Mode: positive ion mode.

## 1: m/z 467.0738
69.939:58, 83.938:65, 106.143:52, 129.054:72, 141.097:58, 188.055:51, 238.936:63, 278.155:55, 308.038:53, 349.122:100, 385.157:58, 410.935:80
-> Ion formula probably C22H20KO9+. This ion alone may not settle the call. Much of the strong signal is not assigned to this ion. tR 2.0 min. Energy setting: 23.

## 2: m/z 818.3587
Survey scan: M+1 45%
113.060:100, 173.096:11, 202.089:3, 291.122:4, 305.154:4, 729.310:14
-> Ion formula probably C41H56NO16+. Confidence 0.57. tR 2.0 min. Energy setting: 23.
Fragment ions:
  729.310 C38H49O14+ (C3H7NO2 lost)
  305.154 C21H21O2+
  291.122 C16H19O5+
  173.096 C12H13O+
  113.060 C6H9O2+

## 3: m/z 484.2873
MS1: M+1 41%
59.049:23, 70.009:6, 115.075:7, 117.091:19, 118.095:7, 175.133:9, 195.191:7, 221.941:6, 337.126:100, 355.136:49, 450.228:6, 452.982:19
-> Unassigned. tR 2.0 min. Energy setting: 23.

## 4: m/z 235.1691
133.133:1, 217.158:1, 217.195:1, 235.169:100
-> The ion is C15H23O2+. tR 2.1 min. Energy setting: 23.

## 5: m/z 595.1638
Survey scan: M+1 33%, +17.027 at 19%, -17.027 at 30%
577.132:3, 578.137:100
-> Ion formula probably C30H28NO12+. The selected precursor is its M+1 isotope peak. tR 2.1 min. Energy setting: 23.

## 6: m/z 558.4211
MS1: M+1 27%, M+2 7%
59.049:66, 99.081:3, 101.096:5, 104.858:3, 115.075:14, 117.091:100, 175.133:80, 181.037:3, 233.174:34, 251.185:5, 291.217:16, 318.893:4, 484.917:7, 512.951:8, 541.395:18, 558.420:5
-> Likely PPG (9), CC(O)COC(C)COC(C)COC(C)COC(C)COC(C)COC(C)COC(C)COC(C)CO (C27H56O10, [M+NH4]+). Class: Organooxygen compounds. Confidence 0.87. tR 2.1 min. Energy setting: 23.
Structure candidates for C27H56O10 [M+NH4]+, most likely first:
  PPG (9), CC(O)COC(C)COC(C)COC(C)COC(C)COC(C)COC(C)COC(C)COC(C)CO (87%)
  other (13%)
Fragment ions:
  558.420 C27H60NO10+ precursor
  541.395 C27H57O10+ (NH3 lost)
  291.217 C15H31O5+
  251.185 C12H27O5+
  233.174 C12H25O4+
  175.133 C9H19O3+
  117.091 C6H13O2+
  115.075 C6H11O2+
  101.096 C6H13O+
  59.049 C3H7O+

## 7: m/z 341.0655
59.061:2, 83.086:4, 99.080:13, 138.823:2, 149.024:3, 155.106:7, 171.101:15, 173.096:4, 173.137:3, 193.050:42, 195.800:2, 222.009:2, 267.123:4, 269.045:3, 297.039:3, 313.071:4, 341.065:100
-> Ion formula probably C18H13O7+. A better scan would help confirm this. Confidence 0.70. The spectrum may be mixed. tR 2.1 min. Energy setting: 23.
Structure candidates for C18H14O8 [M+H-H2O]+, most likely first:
  O=C(O)c1ccccc1C(=O)OCCOC(=O)c1ccccc1C(=O)O (13%)
  other (87%)
Fragment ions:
  341.065 C18H13O7+ precursor
  313.071 C17H13O6+ (CO lost)
  297.039 C16H9O6+ (C2H4O lost)
  269.045 C15H9O5+ (C3H4O2 lost)
  193.050 C10H9O4+
  149.024 C8H5O3+

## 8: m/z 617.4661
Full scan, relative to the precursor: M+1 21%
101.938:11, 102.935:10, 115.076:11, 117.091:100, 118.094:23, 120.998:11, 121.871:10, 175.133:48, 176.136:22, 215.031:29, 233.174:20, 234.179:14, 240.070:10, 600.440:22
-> [M+NH4]+ of C30H62O11; probably PPG (10), CC(O)COC(C)COC(C)COC(C)COC(C)COC(C)COC(C)COC(C)COC(C)COC(C)CO or a near isomer. Class: Organooxygen compounds. The selected precursor is its M+1 isotope peak. Confidence 0.83. tR 2.1 min. Energy setting: 23.

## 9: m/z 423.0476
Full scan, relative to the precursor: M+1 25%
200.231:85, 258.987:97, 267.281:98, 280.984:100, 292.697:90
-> Ion formula probably C20H16KO8+. This ion alone may not settle the call. tR 2.1 min. Energy setting: 23.

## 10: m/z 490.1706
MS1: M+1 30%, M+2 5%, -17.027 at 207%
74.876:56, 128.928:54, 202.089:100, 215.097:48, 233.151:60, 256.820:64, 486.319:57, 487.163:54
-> Ion formula probably C24H28NO10+. This ion alone may not settle the call. tR 2.1 min. Energy setting: 23.

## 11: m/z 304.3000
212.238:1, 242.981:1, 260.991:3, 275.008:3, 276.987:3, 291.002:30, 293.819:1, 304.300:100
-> Ion formula probably C21H38N+. tR 2.1 min. Energy setting: 23.

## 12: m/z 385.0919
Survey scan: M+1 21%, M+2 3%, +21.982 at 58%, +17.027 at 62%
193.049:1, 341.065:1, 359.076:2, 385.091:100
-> [M+H]+ of C20H16O8; best candidate, uncertain: O=C1OCCOC(=O)c2ccc(cc2)C(=O)OCCOC(=O)c2ccc1cc2. Confidence 0.63. tR 2.1 min. Energy setting: 23.
Structure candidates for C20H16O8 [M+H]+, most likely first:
  O=C1OCCOC(=O)c2ccc(cc2)C(=O)OCCOC(=O)c2ccc1cc2 (63%)
  O=C1OCCOC(=O)c2cccc(c2)C(=O)OCCOC(=O)c2cccc1c2 (5%)
  other (32%)
Fragment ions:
  385.091 C20H17O8+ precursor
  359.076 C18H15O8+ (C2H2 lost)
  341.065 C18H13O7+ (C2H4O lost)
  193.049 C10H9O4+

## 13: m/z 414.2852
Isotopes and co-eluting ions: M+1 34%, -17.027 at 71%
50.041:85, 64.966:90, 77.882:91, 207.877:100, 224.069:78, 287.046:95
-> Ion formula probably C22H40NO6+. This ion alone may not settle the call. Much of the strong signal is not assigned to this ion. tR 2.2 min. Energy setting: 23.

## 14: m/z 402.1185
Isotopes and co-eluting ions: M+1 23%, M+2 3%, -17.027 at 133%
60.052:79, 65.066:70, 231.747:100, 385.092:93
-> Ion formula probably C20H20NO8+. This ion alone may not settle the call. Much of the strong signal is not assigned to this ion. tR 2.2 min. Energy setting: 23.

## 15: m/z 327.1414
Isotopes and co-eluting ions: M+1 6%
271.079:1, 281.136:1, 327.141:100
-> Ion formula probably C14H24NaO7+. Confidence 0.62. tR 2.2 min. Energy setting: 23.
Fragment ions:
  327.141 C14H24NaO7+ precursor
  281.136 C13H22NaO5+ (CH2O2 lost)
  271.079 C10H16NaO7+ (C4H8 lost)

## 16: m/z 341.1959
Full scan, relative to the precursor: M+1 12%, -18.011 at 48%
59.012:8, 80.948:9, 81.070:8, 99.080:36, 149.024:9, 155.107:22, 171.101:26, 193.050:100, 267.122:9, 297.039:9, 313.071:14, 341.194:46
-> Ion formula probably C18H29O6+. This ion alone may not settle the call. tR 2.2 min. Energy setting: 23.

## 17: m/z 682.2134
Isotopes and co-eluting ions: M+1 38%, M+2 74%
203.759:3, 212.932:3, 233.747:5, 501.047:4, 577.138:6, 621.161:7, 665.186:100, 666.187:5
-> Neutral losses: NH3 to 665.186. Ranked ion formulas (unconfirmed): C29H41NNaO14S+, score 0.58; C34H36NO14+, score 0.42. The first would be C29H41NO14S as [M+Na]+. Assuming C29H41NNaO14S+: fragment formulas: 665.186 C29H38NaO14S+, 621.161 C27H34NaO13S+, 577.138 C27H29O12S+. tR 2.2 min. Energy setting: 23.

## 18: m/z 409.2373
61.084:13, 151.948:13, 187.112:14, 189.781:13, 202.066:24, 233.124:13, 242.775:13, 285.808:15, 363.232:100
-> [M+H]+ of C26H32O4; best candidate, uncertain: CC(C)Cc1ccc(C2(C(=O)O)CCC(C(=O)O)c3ccc(CC(C)C)cc32)cc1. Confidence 0.57. The spectrum may be mixed. tR 2.2 min. Energy setting: 23.
Structure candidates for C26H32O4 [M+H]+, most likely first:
  CC(C)Cc1ccc(C2(C(=O)O)CCC(C(=O)O)c3ccc(CC(C)C)cc32)cc1 (57%)
  other (43%)
Fragment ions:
  363.232 C25H31O2+ (CH2O2 lost)
  187.112 C13H15O+

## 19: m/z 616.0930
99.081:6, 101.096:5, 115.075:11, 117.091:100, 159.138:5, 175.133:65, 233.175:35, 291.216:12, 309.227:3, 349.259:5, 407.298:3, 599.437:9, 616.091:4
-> Not annotated. The spectrum may be mixed. tR 2.3 min. Energy setting: 23.

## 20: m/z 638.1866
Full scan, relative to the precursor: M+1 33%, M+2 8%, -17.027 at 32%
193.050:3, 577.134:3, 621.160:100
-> Ion formula probably C32H32NO13+. Confidence 0.52. tR 2.3 min. Energy setting: 23.
Fragment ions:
  621.160 C32H29O13+ (NH3 lost)

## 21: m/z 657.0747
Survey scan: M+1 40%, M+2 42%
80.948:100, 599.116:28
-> Reads as inorganic or metal-containing ion. A better scan would help confirm this. Confidence 0.78. tR 2.3 min. Energy setting: 23.

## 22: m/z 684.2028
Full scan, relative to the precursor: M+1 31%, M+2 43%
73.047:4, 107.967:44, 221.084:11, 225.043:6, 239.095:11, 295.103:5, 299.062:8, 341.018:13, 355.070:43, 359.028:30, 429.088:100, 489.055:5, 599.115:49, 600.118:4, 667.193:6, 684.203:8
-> Reads as siloxane background ion. Confidence 0.95. tR 2.3 min. Energy setting: 23.

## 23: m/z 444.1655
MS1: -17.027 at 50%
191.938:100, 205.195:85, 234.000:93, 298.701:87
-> Ion formula probably C23H26NO8+. This ion alone may not settle the call. tR 2.3 min. Energy setting: 23.

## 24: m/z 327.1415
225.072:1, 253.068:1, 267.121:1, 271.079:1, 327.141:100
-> C14H24NaO7+; most likely C14H24O7 as [M+Na]+. No structure assigned. Class: Carboxylic acids and derivatives. Confidence 0.78. tR 2.4 min. Energy setting: 23.
Structure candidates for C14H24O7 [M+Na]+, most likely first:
  1,3-Dibutyl citrate, CCCCOC(=O)CC(O)(CC(=O)OCCCC)C(=O)O (37%)
  5-butoxy-3-butoxycarbonyl-3-hydroxy-5-oxopentanoic acid, CCCCOC(=O)CC(O)(CC(=O)O)C(=O)OCCCC (12%)
  other (51%)
Fragment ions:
  327.141 C14H24NaO7+ precursor
  271.079 C10H16NaO7+ (C4H8 lost)
  267.121 C12H20NaO5+ (C2H4O2 lost)
  253.068 C10H14NaO6+ (C4H10O lost)
  225.072 C9H14NaO5+

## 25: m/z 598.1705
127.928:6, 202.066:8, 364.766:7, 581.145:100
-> Ion formula probably C33H28NO10+. Confidence 0.56. tR 2.4 min. Energy setting: 23.
Fragment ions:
  581.145 C33H25O10+ (NH3 lost)
  202.066 C15H8N+

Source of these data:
Organism or sample type: Homo sapiens
Mass spectrometer: Thermo Orbitrap Exploris 240
Treatment: mock infection
Material: cultured fibroblast cells
Time: 48 hours post infection
Strain: HFF-hTERT fibroblasts
Sample: sample source: Primary human fibroblast cells (HFF); infection status: Uninfected
Study: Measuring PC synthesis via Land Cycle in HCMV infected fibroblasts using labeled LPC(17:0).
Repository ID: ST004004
